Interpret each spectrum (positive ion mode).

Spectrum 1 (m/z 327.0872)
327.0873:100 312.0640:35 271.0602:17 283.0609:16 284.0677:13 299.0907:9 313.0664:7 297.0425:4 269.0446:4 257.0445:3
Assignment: Ion C18H15O6+, likely [M+H]+ of C18H14O6; structure open. tR 4.3 min.
Possible structures for C18H14O6 [M+H]+ (probability): Dihydrosterigmatocystin, COc1cc2c(c3oc4cccc(O)c4c(=O)c13)C1CCOC1O2, p=0.35; COc1cc2c(c3oc4cccc(O)c4c(=O)c13)C1COC(C1)O2, p=0.09; COc1cccc2oc3c4c(cc(O)c3c(=O)c12)OC1OCCC41, p=0.04; not listed, p=0.52
Peaks: 327.0873 C18H15O6+ precursor; 299.0907 C17H15O5+ (loss of CO); 284.0677 C16H12O5+•; 283.0609 C16H11O5+ (loss of C2H4O); 271.0602 C15H11O5+ (loss of C3H4O); 269.0446 C15H9O5+ (loss of C3H6O); 257.0445 C14H9O5+ (loss of C4H6O)

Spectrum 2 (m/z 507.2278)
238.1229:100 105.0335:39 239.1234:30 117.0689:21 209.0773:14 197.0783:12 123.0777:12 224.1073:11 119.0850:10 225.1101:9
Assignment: Likely Asperphenamate, O=C(NC(COC(=O)C(Cc1ccccc1)NC(=O)c1ccccc1)Cc1ccccc1)c1ccccc1 (C32H30N2O4, [M+H]+). Likely class: Carboxylic acids and derivatives. tR 5.0 min.
Possible structures for C32H30N2O4 [M+H]+ (probability): Asperphenamate, O=C(NC(COC(=O)C(Cc1ccccc1)NC(=O)c1ccccc1)Cc1ccccc1)c1ccccc1, p=0.79; not listed, p=0.21
Peaks: 238.1229 C16H16NO+ (*CC(Cc1ccccc1)NC(=O)c1ccccc1); 224.1073 C15H14NO+ (*C(Cc1ccccc1)NC(=O)c1ccccc1); 119.0850 C9H11+; 117.0689 C9H9+; 105.0335 C7H5O+ benzoyl

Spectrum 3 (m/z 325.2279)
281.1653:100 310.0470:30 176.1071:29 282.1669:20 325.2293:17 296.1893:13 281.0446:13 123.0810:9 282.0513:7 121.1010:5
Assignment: Ion formula probably C21H29N2O+. A better scan would help confirm this. tR 5.2 min.
Peaks: 325.2293 C21H29N2O+ precursor; 281.1653 C18H21N2O+ (loss of C3H8); 176.1071 C11H14NO+; 123.0810 C8H11O+; 121.1010 C9H13+

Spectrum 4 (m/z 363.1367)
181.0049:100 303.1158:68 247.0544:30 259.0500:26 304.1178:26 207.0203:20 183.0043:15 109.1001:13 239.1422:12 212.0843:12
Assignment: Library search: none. No confident formula. Precursor loses C2H4O2 to 303.1158. tR 5.4 min.

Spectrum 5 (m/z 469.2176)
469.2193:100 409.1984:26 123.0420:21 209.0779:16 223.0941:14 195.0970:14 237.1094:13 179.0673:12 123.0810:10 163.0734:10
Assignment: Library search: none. No confident formula. tR 4.3 min.

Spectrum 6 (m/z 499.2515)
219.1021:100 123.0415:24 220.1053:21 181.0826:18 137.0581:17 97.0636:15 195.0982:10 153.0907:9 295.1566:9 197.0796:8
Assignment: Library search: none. No confident formula. tR 4.7 min.

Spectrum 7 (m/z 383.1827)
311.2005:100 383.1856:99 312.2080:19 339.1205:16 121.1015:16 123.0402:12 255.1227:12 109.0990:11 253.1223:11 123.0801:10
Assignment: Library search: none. No confident formula. Low-mass fragments fit 123.0801 C8H11O+, 121.1015 C9H13+. tR 5.2 min.

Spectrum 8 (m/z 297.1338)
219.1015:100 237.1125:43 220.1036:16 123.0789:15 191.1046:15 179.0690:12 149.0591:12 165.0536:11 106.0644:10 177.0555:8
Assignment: Ion C15H21O6+, likely [M+H]+ of C15H20O6; structure open. tR 4.5 min.
Peaks: 219.1015 C13H15O3+ (loss of C2H6O3); 177.0555 C10H9O3+; 165.0536 C9H9O3+; 149.0591 C9H9O2+

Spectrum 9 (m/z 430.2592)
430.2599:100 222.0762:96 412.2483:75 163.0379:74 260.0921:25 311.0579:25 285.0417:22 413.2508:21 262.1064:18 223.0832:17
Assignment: [M+H]+ of C25H35NO5; probably Stachybotramide, CC1CCC2C(C)(C)C(O)CCC2(C)C12Cc1c(O)cc3c(c1O2)CN(CCO)C3=O or a near isomer. tR 4.2 min.
Possible structures for C25H35NO5 [M+H]+ (probability): Stachybotramide, CC1CCC2C(C)(C)C(O)CCC2(C)C12Cc1c(O)cc3c(c1O2)CN(CCO)C3=O, p=0.29; Chartarlactam H, CC1CCC2C(C)(C)C(O)CCC2(C)C12Cc1c(O)cc3c(c1O2)C(=O)N(CCO)C3, p=0.04; not listed, p=0.67
Peaks: 430.2599 C25H36NO5+ precursor; 412.2483 C25H34NO4+ (loss of H2O); 262.1064 C14H16NO4+; 260.0921 C14H14NO4+; 223.0832 C11H13NO4+•; 222.0762 C11H12NO4+; 163.0379 C9H7O3+

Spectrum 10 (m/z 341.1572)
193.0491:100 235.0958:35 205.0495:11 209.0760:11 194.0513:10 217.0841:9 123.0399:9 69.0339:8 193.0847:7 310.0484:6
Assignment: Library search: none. No confident formula. Low-mass fragments fit 69.0339 C4H5O+. tR 3.3 min.

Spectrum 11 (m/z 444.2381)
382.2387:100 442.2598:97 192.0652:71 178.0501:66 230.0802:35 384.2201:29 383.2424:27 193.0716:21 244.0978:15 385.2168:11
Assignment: [M+H]+ of C25H33NO6; a weak lead is Stachyin A, CC(=O)OC1CC2(C)C(CCC(C)C23Cc2c(O)cc4c(c2O3)CNC4=O)C(C)(C)C1O or something close to it. Likely class: Isoindoles and derivatives. tR 4.1 min.
Possible structures for C25H33NO6 [M+H]+ (probability): Stachyin A, CC(=O)OC1CC2(C)C(CCC(C)C23Cc2c(O)cc4c(c2O3)CNC4=O)C(C)(C)C1O, p=0.06; Chartarlactam K, CC(=O)OC1C(O)CC2(C)C(CCC(C)C23Cc2c(O)cc4c(c2O3)CNC4=O)C1(C)C, p=0.04; not listed, p=0.90
Peaks: 382.2387 C24H32NO3+ (loss of CH2O3); 230.0802 C13H12NO3+; 192.0652 C10H10NO3+; 178.0501 C9H8NO3+

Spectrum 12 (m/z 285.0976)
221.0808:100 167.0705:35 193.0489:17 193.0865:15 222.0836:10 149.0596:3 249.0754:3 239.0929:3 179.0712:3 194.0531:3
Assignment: Ion formula probably C13H17O7+. tR 3.1 min.
Peaks: 221.0808 C12H13O4+ (loss of CH2O2 + H2O); 193.0865 C11H13O3+ (loss of C2H4O4); 193.0489 C10H9O4+ (loss of C3H8O3); 167.0705 C9H11O3+

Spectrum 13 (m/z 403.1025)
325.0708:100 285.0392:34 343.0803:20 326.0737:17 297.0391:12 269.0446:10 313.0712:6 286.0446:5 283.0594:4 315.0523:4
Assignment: [M+H]+ of C20H18O9; best candidate, uncertain: versiconol acetate, CC(=O)OCCC(CO)c1c(O)cc2c(c1O)C(=O)c1c(O)cc(O)cc1C2=O. tR 3.9 min.
Possible structures for C20H18O9 [M+H]+ (probability): versiconol acetate, CC(=O)OCCC(CO)c1c(O)cc2c(c1O)C(=O)c1c(O)cc(O)cc1C2=O, p=0.68; not listed, p=0.32
Peaks: 343.0803 C18H15O7+ (loss of C2H4O2); 325.0708 C18H13O6+ (loss of C2H6O3); 313.0712 C17H13O6+ (loss of C3H6O3); 297.0391 C16H9O6+; 285.0392 C15H9O6+; 283.0594 C16H11O5+; 269.0446 C15H9O5+

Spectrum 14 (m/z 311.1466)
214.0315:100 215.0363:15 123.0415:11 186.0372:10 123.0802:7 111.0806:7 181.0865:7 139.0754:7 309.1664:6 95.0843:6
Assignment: Ion formula probably C14H24NaO6+. This ion alone may not settle the call. Much of the strong signal is not assigned to this ion. tR 3.9 min.

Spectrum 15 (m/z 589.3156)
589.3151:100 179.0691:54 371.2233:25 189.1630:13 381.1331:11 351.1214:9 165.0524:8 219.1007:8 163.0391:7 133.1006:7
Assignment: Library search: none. No confident formula. tR 5.4 min.

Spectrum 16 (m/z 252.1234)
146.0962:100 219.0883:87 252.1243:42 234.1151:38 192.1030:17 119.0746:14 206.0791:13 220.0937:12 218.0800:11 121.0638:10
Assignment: Ion C13H18NO4+, likely [M+H]+ of C13H17NO4; structure open. tR 2.5 min.
Possible structures for C13H17NO4 [M+H]+ (probability): 1-methyl hydrogen 3-phenyl-2(s),2'(s)-iminodipropionate, COC(=O)C(Cc1ccccc1)NC(C)C(=O)O, p=0.21; COC(=O)C=C(C)NC(C(=O)O)C1=CCC=CC1, p=0.05; not listed, p=0.74
Peaks: 252.1243 C13H18NO4+ precursor; 219.0883 C12H13NO3+•; 146.0962 C10H12N+; 121.0638 C8H9O+

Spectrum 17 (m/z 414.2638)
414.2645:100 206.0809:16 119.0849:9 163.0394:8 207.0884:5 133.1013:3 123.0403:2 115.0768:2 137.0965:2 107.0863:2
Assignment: Ion C25H36NO4+, likely [M+H]+ of C25H35NO4; structure open. tR 4.6 min.
Possible structures for C25H35NO4 [M+H]+ (probability): CC(=O)N1Cc2cc(O)c3c(c2C1)OC12CCC(O)C(C)(C)C1CCC(C)C2(C)C3, p=0.30; not listed, p=0.70
Peaks: 414.2645 C25H36NO4+ precursor; 207.0884 C11H13NO3+•; 206.0809 C11H12NO3+; 163.0394 C9H7O3+; 137.0965 C9H13O+; 133.1013 C10H13+; 119.0849 C9H11+; 107.0863 C8H11+

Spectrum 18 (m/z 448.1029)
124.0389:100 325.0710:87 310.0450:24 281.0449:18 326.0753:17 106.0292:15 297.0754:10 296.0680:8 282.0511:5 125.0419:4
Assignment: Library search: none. Candidate ion formulas, none certain: C16H22N3O10S+ (86% of fragment height). Low-mass fragments fit 124.0389 C6H6NO2+. tR 4.4 min.

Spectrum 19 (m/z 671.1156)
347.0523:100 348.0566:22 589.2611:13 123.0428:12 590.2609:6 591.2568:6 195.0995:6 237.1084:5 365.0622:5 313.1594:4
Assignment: Likely Sterigmatocystin, COc1cc2c(c3oc4cccc(O)c4c(=O)c13)C1C=COC1O2 (C18H12O6, [2M+Na]+). Likely class: Benzopyrans. This ion alone may not settle the call. tR 4.5 min.
Peaks: 365.0622 C18H14NaO7+; 347.0523 C18H12NaO6+

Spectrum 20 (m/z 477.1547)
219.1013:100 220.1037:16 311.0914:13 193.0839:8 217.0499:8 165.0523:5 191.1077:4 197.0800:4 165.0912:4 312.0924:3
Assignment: Ion formula probably C27H25O8+. A better scan would help confirm this. tR 4.9 min.
Peaks: 311.0914 C18H15O5+; 219.1013 C13H15O3+; 217.0499 C12H9O4+

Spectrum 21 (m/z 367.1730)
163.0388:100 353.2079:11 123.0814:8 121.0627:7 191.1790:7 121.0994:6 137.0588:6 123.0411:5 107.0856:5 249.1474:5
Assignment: Ion formula probably C17H28NaO7+. tR 4.4 min.
Peaks: 191.1790 C14H23+; 163.0388 C9H7O3+; 123.0814 C8H11O+; 121.0627 C6H10NaO+; 107.0856 C8H11+

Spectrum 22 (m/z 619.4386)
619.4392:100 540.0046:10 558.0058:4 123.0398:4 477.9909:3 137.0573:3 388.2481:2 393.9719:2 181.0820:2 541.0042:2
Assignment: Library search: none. No confident formula. tR 5.8 min.

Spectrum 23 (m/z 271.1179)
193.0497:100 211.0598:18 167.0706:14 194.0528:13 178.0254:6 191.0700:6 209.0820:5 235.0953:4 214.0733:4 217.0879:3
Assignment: Ion formula probably C13H19O6+. tR 3.1 min.
Possible structures for C13H18O6 [M+H]+ (probability): Phomalichenone B, COc1cc(O)c(CCO)c(O)c1C(=O)CCCO, p=0.19; COc1cc(O)c(CCO)c(O)c1C(=O)CC(C)O, p=0.17; not listed, p=0.64
Peaks: 211.0598 C10H11O5+ (loss of C3H8O); 193.0497 C10H9O4+ (loss of C3H10O2); 191.0700 C11H11O3+ (loss of C2H8O3); 167.0706 C9H11O3+

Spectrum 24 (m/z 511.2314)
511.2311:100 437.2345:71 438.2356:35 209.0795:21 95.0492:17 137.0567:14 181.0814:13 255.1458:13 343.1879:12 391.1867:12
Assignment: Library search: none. No confident formula. Low-mass fragments fit 95.0492 C6H7O+. tR 4.6 min.

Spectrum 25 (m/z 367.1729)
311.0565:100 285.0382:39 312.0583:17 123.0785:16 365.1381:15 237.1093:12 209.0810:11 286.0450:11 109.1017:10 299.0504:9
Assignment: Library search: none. No confident formula. Low-mass fragments fit 109.1017 C8H13+. tR 5.2 min.

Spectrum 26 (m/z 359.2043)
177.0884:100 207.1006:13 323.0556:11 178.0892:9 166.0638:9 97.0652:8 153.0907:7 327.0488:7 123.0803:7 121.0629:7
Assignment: The ion is C14H27N6O5+. Likely class: Organonitrogen compounds. A better scan would help confirm this. tR 3.7 min.
Possible structures for C14H28N6O6 [M+H-H2O]+ (probability): COCN(CO)c1nc(N(COC)COC)nc(N(COC)COC)n1, p=0.30; not listed, p=0.70
Peaks: 177.0884 C7H9N6+; 153.0907 C9H13O2+; 123.0803 C8H11O+; 97.0652 C6H9O+

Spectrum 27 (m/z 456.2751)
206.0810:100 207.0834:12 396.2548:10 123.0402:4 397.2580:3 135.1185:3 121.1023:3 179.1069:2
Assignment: Ion C27H38NO5+, likely [M+H]+ of C27H37NO5; structure open. tR 4.6 min.
Peaks: 206.0810 C11H12NO3+

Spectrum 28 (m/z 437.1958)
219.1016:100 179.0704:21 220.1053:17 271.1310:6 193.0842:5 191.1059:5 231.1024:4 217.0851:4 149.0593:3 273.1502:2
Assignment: Ion formula probably C26H29O6+. tR 5.6 min.
Peaks: 231.1024 C14H15O3+; 219.1016 C13H15O3+; 191.1059 C12H15O2+; 179.0704 C10H11O3+

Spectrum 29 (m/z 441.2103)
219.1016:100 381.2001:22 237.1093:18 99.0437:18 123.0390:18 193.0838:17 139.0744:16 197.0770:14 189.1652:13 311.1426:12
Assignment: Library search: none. No confident formula. Low-mass fragments fit 99.0437 C5H7O2+. tR 4.7 min.

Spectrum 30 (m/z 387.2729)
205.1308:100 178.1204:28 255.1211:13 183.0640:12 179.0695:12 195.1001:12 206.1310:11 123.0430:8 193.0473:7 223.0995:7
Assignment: The ion is C20H36N4NaO2+. A better scan would help confirm this. tR 3.3 min.
Peaks: 206.1310 C13H18O2+•; 205.1308 C10H18N2NaO+; 195.1001 C9H13N3O2+•; 178.1204 C9H17NNaO+

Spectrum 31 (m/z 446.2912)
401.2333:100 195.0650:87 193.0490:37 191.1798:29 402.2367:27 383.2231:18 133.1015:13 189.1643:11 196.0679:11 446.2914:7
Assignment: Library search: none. No confident formula. Precursor loses C2H7N to 401.2333. Low-mass fragments fit 133.1015 C10H13+. tR 4.0 min.

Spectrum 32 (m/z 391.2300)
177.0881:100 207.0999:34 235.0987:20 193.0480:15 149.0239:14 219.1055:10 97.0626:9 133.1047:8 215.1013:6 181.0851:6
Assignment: Likely Hexa(methoxymethyl)melamine, COCN(COC)c1nc(N(COC)COC)nc(N(COC)COC)n1 (C15H30N6O6, [M+H]+). Likely class: Organonitrogen compounds. tR 3.7 min.
Possible structures for C15H30N6O6 [M+H]+ (probability): Hexa(methoxymethyl)melamine, COCN(COC)c1nc(N(COC)COC)nc(N(COC)COC)n1, p=0.71; not listed, p=0.29
Peaks: 207.0999 C10H13N3O2+•; 193.0480 C8H7N3O3+•; 177.0881 C7H9N6+; 149.0239 C8H5O3+

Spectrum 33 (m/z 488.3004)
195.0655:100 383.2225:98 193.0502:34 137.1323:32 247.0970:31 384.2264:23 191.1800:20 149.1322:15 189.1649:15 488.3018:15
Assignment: Ion formula probably C28H42NO6+. tR 4.0 min.
Peaks: 488.3018 C28H42NO6+ precursor; 383.2225 C24H31O4+; 247.0970 C14H15O4+; 195.0655 C10H11O4+; 193.0502 C10H9O4+; 191.1800 C14H23+; 149.1322 C11H17+; 137.1323 C10H17+

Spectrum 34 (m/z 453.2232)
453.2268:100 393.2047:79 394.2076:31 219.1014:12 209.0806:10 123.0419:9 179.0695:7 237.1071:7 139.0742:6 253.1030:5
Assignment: Ion formula probably C25H34NaO6+. A better scan would help confirm this. tR 4.8 min.
Peaks: 453.2268 C25H34NaO6+ precursor; 393.2047 C23H30NaO4+ (loss of C2H4O2); 219.1014 C13H15O3+; 179.0695 C10H11O3+

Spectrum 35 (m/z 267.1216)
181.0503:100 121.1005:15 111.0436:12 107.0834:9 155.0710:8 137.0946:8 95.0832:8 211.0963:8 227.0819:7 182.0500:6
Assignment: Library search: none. No confident formula. Low-mass fragments fit 111.0436 C6H7O2+. tR 4.1 min.

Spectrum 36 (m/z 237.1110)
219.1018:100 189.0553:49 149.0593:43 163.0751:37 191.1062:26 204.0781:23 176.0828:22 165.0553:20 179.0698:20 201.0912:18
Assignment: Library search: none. No confident formula. Precursor loses CH2O2 to 191.1062. tR 4.0 min.

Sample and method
Organism or sample type: Devriesia strelitziicola
Mass spectrometer: impact HD
Preparation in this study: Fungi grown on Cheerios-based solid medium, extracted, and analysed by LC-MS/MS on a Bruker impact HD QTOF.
Sample: material: fungal culture extract; medium: Cheerios-based medium
Data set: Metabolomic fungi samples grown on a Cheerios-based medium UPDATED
